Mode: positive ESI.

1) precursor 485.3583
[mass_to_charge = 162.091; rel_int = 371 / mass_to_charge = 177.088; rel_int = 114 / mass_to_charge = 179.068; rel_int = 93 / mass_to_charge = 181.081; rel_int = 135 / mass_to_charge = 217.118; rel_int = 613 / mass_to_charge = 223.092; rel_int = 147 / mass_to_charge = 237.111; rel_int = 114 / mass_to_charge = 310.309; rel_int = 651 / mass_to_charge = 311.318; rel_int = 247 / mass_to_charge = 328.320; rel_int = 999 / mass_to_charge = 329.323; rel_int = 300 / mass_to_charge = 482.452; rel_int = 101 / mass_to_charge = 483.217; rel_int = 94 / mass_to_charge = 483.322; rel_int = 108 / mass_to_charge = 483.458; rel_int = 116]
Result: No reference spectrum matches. Tentative formulas, best first: C26H49N2O6+ 0.14. It comes off at 410 s.

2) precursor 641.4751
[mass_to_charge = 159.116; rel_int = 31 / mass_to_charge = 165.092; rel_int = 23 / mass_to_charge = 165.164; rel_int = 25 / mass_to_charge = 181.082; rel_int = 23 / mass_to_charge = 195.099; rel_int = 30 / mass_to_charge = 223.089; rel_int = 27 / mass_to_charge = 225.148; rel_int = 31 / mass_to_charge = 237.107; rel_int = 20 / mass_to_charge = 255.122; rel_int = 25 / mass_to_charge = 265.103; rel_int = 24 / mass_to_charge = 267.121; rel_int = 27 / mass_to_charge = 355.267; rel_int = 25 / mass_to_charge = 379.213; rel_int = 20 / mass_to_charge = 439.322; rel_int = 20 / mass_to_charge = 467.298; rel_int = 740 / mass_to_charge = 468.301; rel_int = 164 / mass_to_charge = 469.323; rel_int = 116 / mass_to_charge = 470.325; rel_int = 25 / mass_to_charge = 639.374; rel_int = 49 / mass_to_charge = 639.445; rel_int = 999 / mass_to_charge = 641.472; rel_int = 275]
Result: Ion formula probably C38H66NaO6+. This scan alone may not settle the call. Much of the strong signal is not assigned to this ion. It comes off at 373 s.

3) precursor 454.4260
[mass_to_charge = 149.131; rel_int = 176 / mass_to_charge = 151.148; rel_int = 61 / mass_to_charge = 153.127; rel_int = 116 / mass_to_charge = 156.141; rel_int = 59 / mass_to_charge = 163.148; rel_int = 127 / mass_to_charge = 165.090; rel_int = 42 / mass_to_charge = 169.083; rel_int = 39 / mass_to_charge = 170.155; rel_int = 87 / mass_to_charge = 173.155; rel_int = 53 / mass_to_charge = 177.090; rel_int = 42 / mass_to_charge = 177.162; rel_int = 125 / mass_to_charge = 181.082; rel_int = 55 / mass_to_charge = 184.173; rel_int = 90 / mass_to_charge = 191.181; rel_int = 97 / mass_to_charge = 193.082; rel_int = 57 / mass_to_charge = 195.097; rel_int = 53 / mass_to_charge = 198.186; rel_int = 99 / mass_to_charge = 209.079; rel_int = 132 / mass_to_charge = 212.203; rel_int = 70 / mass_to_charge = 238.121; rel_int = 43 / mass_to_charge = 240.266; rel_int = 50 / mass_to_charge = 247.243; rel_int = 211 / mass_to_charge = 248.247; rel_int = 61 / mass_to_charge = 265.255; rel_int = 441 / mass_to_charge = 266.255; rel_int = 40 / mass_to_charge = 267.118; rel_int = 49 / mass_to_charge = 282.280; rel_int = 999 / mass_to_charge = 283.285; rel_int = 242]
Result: Main product ions: 282.280 C18H36NO+, 163.148 C12H19+, 153.127 C10H17O+. C28H56NO3+; most likely C28H55NO3 as [M+H]+. No structure assigned. It comes off at 383 s.

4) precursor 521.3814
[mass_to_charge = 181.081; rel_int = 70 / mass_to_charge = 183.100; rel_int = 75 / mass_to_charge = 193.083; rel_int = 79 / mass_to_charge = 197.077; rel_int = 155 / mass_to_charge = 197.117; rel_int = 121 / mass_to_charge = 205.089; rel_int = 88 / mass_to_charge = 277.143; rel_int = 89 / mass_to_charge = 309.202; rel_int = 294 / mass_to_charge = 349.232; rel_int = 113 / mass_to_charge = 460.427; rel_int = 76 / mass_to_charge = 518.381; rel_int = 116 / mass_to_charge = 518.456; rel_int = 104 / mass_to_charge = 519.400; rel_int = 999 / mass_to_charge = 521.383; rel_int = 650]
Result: Ion formula probably C29H54NaO6+. This scan alone may not settle the call. It comes off at 375 s.

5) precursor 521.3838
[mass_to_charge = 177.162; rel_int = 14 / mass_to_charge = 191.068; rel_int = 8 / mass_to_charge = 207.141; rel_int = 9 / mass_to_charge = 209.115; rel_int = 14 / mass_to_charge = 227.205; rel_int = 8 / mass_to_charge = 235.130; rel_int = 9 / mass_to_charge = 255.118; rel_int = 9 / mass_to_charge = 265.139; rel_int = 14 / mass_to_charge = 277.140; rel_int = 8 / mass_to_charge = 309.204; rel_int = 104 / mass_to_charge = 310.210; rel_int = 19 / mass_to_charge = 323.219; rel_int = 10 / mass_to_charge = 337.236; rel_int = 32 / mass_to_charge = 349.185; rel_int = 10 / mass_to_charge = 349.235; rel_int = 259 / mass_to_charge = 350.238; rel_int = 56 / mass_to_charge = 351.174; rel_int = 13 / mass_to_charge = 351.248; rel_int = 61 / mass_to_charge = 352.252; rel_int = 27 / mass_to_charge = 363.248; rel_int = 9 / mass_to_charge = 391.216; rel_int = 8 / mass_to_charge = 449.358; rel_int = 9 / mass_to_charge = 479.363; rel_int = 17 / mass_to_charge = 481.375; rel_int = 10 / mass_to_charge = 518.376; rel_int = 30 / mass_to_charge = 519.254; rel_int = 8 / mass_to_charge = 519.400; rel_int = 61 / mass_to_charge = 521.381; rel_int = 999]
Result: Ion formula probably C29H54NaO6+. This scan alone may not settle the call. It comes off at 396 s.

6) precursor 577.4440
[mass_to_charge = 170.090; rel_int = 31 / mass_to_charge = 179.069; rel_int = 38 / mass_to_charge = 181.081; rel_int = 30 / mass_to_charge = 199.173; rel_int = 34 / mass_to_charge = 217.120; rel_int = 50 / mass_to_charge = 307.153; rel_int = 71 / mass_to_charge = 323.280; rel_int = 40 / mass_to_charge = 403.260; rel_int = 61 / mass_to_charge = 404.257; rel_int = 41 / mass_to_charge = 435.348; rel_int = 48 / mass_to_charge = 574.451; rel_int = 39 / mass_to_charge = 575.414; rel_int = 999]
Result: The ion is C33H62NaO6+. This scan alone may not settle the call. Much of the strong signal is not assigned to this ion. It comes off at 410 s.

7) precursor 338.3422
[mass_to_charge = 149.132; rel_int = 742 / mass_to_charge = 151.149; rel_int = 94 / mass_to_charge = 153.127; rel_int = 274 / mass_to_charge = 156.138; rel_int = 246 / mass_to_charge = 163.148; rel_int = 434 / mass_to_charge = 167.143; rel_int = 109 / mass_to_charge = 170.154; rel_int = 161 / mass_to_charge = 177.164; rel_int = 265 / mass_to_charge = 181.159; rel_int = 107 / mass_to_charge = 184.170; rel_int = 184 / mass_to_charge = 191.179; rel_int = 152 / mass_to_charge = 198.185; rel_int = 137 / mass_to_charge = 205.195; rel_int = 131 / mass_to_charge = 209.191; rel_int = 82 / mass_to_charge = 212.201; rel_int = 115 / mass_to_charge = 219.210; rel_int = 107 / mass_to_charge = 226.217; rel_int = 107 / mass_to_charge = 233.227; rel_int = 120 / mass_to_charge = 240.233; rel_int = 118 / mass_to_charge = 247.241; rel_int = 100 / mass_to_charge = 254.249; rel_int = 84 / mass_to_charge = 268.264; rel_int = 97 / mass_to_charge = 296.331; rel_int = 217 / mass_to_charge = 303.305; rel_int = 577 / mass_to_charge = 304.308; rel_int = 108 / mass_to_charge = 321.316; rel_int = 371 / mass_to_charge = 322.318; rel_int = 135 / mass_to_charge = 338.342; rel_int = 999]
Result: Fragment formulas: 321.316 C22H41O+, 303.305 C22H39+, 177.164 C13H21+, 163.148 C12H19+, 153.127 C10H17O+, 149.132 C11H17+. A weak lead: FA 22:1 amide, C22H43NO, [M+H]+. It comes off at 346 s.

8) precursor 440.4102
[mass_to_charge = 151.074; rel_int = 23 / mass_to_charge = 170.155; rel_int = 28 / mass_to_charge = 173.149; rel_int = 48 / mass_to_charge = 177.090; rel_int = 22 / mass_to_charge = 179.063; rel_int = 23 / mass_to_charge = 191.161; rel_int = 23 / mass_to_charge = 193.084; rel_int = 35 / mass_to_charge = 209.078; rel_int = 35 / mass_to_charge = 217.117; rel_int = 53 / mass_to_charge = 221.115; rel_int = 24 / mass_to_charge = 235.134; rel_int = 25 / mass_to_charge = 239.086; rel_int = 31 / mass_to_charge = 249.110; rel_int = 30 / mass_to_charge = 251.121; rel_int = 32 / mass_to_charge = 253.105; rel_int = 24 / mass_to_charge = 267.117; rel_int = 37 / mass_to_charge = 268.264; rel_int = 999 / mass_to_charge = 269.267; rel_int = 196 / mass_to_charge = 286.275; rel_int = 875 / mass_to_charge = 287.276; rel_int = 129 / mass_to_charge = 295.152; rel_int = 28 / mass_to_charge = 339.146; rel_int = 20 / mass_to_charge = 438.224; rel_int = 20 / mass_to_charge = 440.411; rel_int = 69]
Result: The ion is C27H54NO3+. This scan alone may not settle the call. It comes off at 377 s.

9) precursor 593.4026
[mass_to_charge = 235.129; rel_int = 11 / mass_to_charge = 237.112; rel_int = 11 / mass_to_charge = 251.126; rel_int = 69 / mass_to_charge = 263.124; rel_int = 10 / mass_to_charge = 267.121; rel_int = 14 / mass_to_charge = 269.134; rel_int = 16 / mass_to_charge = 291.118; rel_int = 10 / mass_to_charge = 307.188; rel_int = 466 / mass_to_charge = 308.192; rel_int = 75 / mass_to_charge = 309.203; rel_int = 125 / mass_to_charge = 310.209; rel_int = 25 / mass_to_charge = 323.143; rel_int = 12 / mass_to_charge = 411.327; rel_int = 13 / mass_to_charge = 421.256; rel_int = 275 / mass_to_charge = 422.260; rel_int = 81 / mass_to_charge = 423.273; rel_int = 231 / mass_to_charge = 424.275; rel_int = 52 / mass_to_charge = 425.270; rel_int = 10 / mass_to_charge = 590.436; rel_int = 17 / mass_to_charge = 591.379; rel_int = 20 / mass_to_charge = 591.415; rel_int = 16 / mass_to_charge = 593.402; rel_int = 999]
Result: C32H58NaO8+; most likely C32H58O8 as [M+Na]+. No structure assigned. This scan alone may not settle the call. It comes off at 383 s.

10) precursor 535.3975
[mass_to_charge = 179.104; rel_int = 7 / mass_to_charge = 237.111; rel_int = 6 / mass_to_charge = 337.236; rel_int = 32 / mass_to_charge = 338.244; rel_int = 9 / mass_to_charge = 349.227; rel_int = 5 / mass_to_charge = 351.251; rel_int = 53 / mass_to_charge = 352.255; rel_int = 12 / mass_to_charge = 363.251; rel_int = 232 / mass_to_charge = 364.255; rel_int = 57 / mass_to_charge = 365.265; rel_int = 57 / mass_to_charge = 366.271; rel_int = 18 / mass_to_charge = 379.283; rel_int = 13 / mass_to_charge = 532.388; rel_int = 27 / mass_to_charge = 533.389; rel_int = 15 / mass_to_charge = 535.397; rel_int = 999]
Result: Peaks explained: 365.265 C20H38NaO4+, 363.251 C20H36NaO4+, 351.251 C19H36NaO4+. Ion formula probably C30H56NaO6+. It comes off at 412 s.

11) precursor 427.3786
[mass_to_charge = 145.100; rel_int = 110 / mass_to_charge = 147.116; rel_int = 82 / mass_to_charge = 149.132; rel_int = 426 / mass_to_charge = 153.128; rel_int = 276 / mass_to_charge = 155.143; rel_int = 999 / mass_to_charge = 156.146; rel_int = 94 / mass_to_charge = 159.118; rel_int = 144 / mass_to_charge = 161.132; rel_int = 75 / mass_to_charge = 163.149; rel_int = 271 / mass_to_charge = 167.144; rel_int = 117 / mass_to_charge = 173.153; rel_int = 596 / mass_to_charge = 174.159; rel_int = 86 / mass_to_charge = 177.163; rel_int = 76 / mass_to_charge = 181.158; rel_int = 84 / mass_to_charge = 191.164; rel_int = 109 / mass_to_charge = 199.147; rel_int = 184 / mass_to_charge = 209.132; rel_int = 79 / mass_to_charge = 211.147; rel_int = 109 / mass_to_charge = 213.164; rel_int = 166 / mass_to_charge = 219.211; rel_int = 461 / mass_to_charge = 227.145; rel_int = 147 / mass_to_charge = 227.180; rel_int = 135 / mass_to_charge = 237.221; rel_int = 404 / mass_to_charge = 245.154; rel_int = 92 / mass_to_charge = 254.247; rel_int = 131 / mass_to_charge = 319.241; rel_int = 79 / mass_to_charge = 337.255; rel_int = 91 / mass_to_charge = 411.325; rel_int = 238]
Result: Fragments: 219.211 C16H27+, 173.153 C10H21O2+, 155.143 C10H19O+, 149.132 C11H17+. [M+H]+ of C26H50O4; a weak lead is 3-hydroxy palmitic acid-C10:0, CCCCCCCCCCCCCC(CC(=O)O)OC(=O)CCCCCCCCC or something close to it. It comes off at 368 s.
Ranked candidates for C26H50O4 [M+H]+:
  3-hydroxy palmitic acid-C10:0, CCCCCCCCCCCCCC(CC(=O)O)OC(=O)CCCCCCCCC: 31%
  not listed: 69%

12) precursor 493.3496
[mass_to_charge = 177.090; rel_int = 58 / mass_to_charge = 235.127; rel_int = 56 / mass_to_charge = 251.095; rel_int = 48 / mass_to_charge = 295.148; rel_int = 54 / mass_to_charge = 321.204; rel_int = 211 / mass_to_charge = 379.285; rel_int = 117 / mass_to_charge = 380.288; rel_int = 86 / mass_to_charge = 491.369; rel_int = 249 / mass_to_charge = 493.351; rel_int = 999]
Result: Ion formula probably C27H50NaO6+. This scan alone may not settle the call. It comes off at 347 s.

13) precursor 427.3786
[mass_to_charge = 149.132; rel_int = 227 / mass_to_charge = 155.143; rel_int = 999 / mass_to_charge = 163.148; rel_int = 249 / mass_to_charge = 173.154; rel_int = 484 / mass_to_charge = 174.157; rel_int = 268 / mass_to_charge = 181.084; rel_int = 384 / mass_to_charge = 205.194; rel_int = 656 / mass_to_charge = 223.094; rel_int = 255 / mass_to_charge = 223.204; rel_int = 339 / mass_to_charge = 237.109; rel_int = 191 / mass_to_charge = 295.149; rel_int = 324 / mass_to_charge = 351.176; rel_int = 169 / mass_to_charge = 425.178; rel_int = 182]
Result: The ion is C26H51O4+. This scan alone may not settle the call. It comes off at 406 s.

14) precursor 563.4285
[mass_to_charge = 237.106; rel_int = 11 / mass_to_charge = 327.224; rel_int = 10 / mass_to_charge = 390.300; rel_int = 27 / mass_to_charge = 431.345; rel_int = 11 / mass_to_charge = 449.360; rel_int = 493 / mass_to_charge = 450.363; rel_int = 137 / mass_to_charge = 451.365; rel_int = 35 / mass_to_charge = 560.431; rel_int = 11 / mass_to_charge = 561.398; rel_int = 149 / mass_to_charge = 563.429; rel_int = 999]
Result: C32H60NaO6+; most likely C32H60O6 as [M+Na]+. No structure assigned. This scan alone may not settle the call. It comes off at 398 s.

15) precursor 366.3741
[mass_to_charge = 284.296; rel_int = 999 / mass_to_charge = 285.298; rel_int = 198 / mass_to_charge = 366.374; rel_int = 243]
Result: The ion is C24H48NO+. It comes off at 373 s.

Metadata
Acquired on: maXis
Preparation in this study: Chemically synthesized acyl ester mixtures; LC-MS/MS on Bruker maXis HD Q-ToF, Kinetex polar C18 column, water/acetonitrile with 0.1% formic acid gradient, positive mode.
Run type: standard
Method: LC-MS/MS, maXis Q-ToF, positive mode
Material: synthetic acyl ester mixture with fatty acid C10:0
Study: Synthetic mixtures of acyl esters
